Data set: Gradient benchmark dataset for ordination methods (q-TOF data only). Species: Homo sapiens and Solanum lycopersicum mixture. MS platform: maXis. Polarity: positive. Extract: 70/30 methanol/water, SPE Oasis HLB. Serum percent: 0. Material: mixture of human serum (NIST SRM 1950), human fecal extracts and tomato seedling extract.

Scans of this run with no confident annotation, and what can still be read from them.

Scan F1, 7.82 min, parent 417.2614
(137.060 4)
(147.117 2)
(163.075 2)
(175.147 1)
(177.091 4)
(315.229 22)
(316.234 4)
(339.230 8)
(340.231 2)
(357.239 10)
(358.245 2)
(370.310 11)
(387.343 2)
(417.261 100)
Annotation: Ion formula probably C23H38NaO5+. (p = 0.69).
Peak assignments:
  m/z 137.060 C8H9O2+
  m/z 147.117 C11H15+
  m/z 163.075 C10H11O2+
  m/z 175.147 C13H19+
  m/z 177.091 C11H13O2+
  m/z 315.229 C19H32NaO2+
  m/z 339.230 C21H32NaO2+ loss of C2H6O3
  m/z 357.239 C21H34NaO3+ loss of C2H4O2
  m/z 417.261 precursor

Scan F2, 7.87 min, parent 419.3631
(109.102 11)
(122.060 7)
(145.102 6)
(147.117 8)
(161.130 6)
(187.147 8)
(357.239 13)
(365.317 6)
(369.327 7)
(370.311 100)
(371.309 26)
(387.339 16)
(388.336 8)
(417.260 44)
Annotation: Low-mass fragments fit 147.117 C11H15+, 145.102 C11H13+, 122.060 C7H8NO+, 109.102 C8H13+. No formula scored well. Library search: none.

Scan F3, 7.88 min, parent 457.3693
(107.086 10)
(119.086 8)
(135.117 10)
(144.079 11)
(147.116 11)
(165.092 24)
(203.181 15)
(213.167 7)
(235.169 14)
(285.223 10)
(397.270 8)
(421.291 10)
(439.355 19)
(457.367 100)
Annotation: The ion is C30H49O3+.
